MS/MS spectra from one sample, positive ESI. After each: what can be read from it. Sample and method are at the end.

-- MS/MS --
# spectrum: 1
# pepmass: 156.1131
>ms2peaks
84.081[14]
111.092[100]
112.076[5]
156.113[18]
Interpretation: C7H14N3O+; most likely C7H13N3O as [M+H]+. No structure assigned. It comes off at 175 s. CE 30.
Peak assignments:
  84.081: C5H10N+ (loss of C2H4N2O)
  111.092: C6H11N2+ (loss of CH3NO)
  112.076: C6H10NO+ (loss of CH4N2)
  156.113: C7H14N3O+ precursor

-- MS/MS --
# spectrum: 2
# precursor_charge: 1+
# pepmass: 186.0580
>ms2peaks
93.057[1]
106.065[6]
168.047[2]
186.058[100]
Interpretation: Best ion formula, uncertain: C8H12NO2S+. This spectrum alone may not be enough to confirm it. It comes off at 175 s. CE 30.
Peak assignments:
  93.057: C6H7N+•
  106.065: C7H8N+ (loss of CH4O2S)
  168.047: C8H10NOS+ (loss of H2O)
  186.058: C8H12NO2S+ precursor

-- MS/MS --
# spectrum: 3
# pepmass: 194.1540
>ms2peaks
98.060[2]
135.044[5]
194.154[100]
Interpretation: The ion is C12H20NO+. Possibly formed in the source. It comes off at 176 s. CE 30.

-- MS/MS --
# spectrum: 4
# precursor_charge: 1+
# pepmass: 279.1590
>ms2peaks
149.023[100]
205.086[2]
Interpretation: C16H23O4+; most likely C16H22O4 as [M+H]+. No structure assigned. It comes off at 177 s. CE 30.
Peak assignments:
  149.023: C8H5O3+
Ranked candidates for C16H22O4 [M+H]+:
  Dibutyl phthalate, CCCCOC(=O)c1ccccc1C(=O)OCCCC (44%)
  Diisobutyl phthalate, CC(C)COC(=O)c1ccccc1C(=O)OCC(C)C (10%)
  Octyl hydrogen phthalate, CCCCCCCCOC(=O)c1ccccc1C(=O)O (7%)
  none of these (39%)

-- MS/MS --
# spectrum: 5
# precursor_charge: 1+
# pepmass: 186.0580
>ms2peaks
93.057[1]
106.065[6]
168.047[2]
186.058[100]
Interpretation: Best ion formula, uncertain: C8H12NO2S+. This spectrum alone may not be enough to confirm it. It comes off at 178 s. CE 30.
Peak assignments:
  93.057: C6H7N+•
  106.065: C7H8N+ (loss of CH4O2S)
  168.047: C8H10NOS+ (loss of H2O)
  186.058: C8H12NO2S+ precursor

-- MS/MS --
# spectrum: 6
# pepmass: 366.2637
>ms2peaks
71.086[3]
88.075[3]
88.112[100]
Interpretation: Best ion formula, uncertain: C21H36NO4+. It comes off at 179 s. CE 30.
Peak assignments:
  88.112: C5H14N+

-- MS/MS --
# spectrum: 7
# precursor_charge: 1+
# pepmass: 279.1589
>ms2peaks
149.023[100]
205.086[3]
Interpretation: Tentatively Dibutyl phthalate, CCCCOC(=O)c1ccccc1C(=O)OCCCC or a related isomer (C16H22O4, [M+H]+). It comes off at 179 s. CE 30.
Peak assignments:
  149.023: C8H5O3+
Ranked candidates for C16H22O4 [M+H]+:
  Dibutyl phthalate, CCCCOC(=O)c1ccccc1C(=O)OCCCC (44%)
  Diisobutyl phthalate, CC(C)COC(=O)c1ccccc1C(=O)OCC(C)C (5%)
  Octyl hydrogen phthalate, CCCCCCCCOC(=O)c1ccccc1C(=O)O (5%)
  Butyl isobutyl phthalate, CCCCOC(=O)c1ccccc1C(=O)OCC(C)C (4%)
  none of these (42%)

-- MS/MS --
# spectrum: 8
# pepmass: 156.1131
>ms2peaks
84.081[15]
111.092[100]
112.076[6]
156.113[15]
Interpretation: C7H14N3O+; most likely C7H13N3O as [M+H]+. No structure assigned. Likely class: Carboxylic acids and derivatives. It comes off at 179 s. CE 30.
Peak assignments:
  84.081: C5H10N+ (loss of C2H4N2O)
  111.092: C6H11N2+ (loss of CH3NO)
  112.076: C6H10NO+ (loss of CH4N2)
  156.113: C7H14N3O+ precursor

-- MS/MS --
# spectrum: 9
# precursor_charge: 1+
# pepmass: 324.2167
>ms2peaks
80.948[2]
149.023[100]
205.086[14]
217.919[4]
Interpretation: C18H30NO4+; most likely C18H26O4 as [M+NH4]+. No structure assigned. It comes off at 180 s. CE 30.
Peak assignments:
  149.023: C8H5O3+
Ranked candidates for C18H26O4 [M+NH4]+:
  1-O-butyl 2-O-hexyl benzene-1,2-dicarboxylate, CCCCCCOC(=O)c1ccccc1C(=O)OCCCC (12%)
  none of these (88%)

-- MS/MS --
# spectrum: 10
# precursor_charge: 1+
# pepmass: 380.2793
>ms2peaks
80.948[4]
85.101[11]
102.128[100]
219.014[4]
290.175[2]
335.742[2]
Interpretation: Best ion formula, uncertain: C22H38NO4+. It comes off at 180 s. CE 30.
Peak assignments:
  85.101: C6H13+
  102.128: C6H16N+

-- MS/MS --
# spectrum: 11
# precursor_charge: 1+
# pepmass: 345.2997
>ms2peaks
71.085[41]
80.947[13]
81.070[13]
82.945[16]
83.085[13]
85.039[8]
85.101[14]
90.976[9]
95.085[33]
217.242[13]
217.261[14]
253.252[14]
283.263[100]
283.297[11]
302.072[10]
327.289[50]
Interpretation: A weak lead: MG 17:0, C20H40O4, [M+H]+. It comes off at 180 s. CE 30.
Peak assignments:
  71.085: C5H11+
  81.070: C6H9+
  83.085: C6H11+
  85.101: C6H13+
  95.085: C7H11+
  253.252: C17H33O+ (loss of C3H8O3)
  283.263: C18H35O2+ (loss of C2H6O2)
  327.289: C20H39O3+ (loss of H2O)

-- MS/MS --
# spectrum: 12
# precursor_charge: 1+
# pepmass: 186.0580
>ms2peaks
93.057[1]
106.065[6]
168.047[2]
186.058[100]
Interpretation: Best ion formula, uncertain: C8H12NO2S+. This spectrum alone may not be enough to confirm it. It comes off at 180 s. CE 30.
Peak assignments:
  93.057: C6H7N+•
  106.065: C7H8N+ (loss of CH4O2S)
  168.047: C8H10NOS+ (loss of H2O)
  186.058: C8H12NO2S+ precursor

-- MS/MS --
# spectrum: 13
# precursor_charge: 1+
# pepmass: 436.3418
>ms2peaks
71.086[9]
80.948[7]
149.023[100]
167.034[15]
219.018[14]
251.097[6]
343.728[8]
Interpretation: C26H46NO4+; most likely C26H42O4 as [M+NH4]+. No structure assigned. It comes off at 181 s. CE 30.
Peak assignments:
  71.086: C5H11+
  149.023: C8H5O3+
  167.034: C8H7O4+
Ranked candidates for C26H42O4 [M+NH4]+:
  Dinonyl phthalate, CCCCCCCCCOC(=O)c1ccccc1C(=O)OCCCCCCCCC (11%)
  Octyl decyl phthalate, CCCCCCCCCCOC(=O)c1ccccc1C(=O)OCCCCCCCC (5%)
  1-O-heptyl 2-O-undecyl benzene-1,2-dicarboxylate, CCCCCCCCCCCOC(=O)c1ccccc1C(=O)OCCCCCCC (4%)
  bis(2-ethylheptyl) benzene-1,2-dicarboxylate, CCCCCC(CC)COC(=O)c1ccccc1C(=O)OCC(CC)CCCCC (3%)
  none of these (77%)

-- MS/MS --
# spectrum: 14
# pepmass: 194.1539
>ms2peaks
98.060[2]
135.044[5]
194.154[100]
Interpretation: The ion is C12H20NO+. Possibly formed in the source. It comes off at 181 s. CE 30.

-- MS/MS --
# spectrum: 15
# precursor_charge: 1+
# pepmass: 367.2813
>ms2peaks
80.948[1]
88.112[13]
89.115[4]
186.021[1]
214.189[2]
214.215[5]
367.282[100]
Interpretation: The ion is C20H40NaO4+. This ion alone may not settle the call. It comes off at 181 s. CE 30.

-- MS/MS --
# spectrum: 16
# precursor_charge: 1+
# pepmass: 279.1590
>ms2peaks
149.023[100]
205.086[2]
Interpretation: Tentatively Dibutyl phthalate, CCCCOC(=O)c1ccccc1C(=O)OCCCC or a related isomer (C16H22O4, [M+H]+). Likely class: Benzene and substituted derivatives. It comes off at 182 s. CE 30.
Peak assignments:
  149.023: C8H5O3+
Ranked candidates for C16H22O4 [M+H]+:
  Dibutyl phthalate, CCCCOC(=O)c1ccccc1C(=O)OCCCC (44%)
  Diisobutyl phthalate, CC(C)COC(=O)c1ccccc1C(=O)OCC(C)C (6%)
  Octyl hydrogen phthalate, CCCCCCCCOC(=O)c1ccccc1C(=O)O (5%)
  none of these (45%)

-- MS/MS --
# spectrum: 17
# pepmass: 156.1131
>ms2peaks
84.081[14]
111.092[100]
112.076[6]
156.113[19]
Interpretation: C7H14N3O+; most likely C7H13N3O as [M+H]+. No structure assigned. It comes off at 182 s. CE 30.
Peak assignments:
  84.081: C5H10N+ (loss of C2H4N2O)
  111.092: C6H11N2+ (loss of CH3NO)
  112.076: C6H10NO+ (loss of CH4N2)
  156.113: C7H14N3O+ precursor

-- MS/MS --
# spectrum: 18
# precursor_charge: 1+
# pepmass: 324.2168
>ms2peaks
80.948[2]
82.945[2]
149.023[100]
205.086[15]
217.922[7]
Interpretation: C18H30NO4+; most likely C18H26O4 as [M+NH4]+. No structure assigned. It comes off at 182 s. CE 30.
Peak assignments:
  149.023: C8H5O3+
Ranked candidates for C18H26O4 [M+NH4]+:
  1-O-butyl 2-O-hexyl benzene-1,2-dicarboxylate, CCCCCCOC(=O)c1ccccc1C(=O)OCCCC (12%)
  none of these (88%)

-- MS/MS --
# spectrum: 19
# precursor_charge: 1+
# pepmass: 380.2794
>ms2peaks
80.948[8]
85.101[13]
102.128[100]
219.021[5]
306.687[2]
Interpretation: Best ion formula, uncertain: C22H38NO4+. It comes off at 182 s. CE 30.
Peak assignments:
  85.101: C6H13+
  102.128: C6H16N+

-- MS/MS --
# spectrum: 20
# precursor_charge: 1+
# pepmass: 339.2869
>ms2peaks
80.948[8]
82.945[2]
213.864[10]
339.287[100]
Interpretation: The ion is C19H40NaO3+. Possibly formed in the source. It comes off at 183 s. CE 30.

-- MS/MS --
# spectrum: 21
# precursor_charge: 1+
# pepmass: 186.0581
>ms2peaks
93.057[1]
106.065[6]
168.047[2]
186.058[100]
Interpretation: Best ion formula, uncertain: C8H12NO2S+. This spectrum alone may not be enough to confirm it. It comes off at 183 s. CE 30.
Peak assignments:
  93.057: C6H7N+•
  106.065: C7H8N+ (loss of CH4O2S)
  168.047: C8H10NOS+ (loss of H2O)
  186.058: C8H12NO2S+ precursor

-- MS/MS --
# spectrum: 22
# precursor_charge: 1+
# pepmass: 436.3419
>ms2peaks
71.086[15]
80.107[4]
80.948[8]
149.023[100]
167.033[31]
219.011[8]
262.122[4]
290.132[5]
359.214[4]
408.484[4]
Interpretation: C26H46NO4+; most likely C26H42O4 as [M+NH4]+. No structure assigned. It comes off at 183 s. CE 30.
Peak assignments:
  71.086: C5H11+
  149.023: C8H5O3+
  167.033: C8H7O4+
Ranked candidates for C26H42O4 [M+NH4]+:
  Dinonyl phthalate, CCCCCCCCCOC(=O)c1ccccc1C(=O)OCCCCCCCCC (11%)
  Octyl decyl phthalate, CCCCCCCCCCOC(=O)c1ccccc1C(=O)OCCCCCCCC (5%)
  1-O-heptyl 2-O-undecyl benzene-1,2-dicarboxylate, CCCCCCCCCCCOC(=O)c1ccccc1C(=O)OCCCCCCC (4%)
  bis(2-ethylheptyl) benzene-1,2-dicarboxylate, CCCCCC(CC)COC(=O)c1ccccc1C(=O)OCC(CC)CCCCC (3%)
  none of these (77%)

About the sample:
Organism or sample type: Homo sapiens
Acquired on: Thermo Q Exactive HF hybrid Orbitrap
This injection: method: reversed phase C18, positive mode; treatment: fatty acid supplementation; material: iPSC-derived cardiomyocytes; genotype: HADHA mutant; time: 6 days; mass range: lowmz
Project: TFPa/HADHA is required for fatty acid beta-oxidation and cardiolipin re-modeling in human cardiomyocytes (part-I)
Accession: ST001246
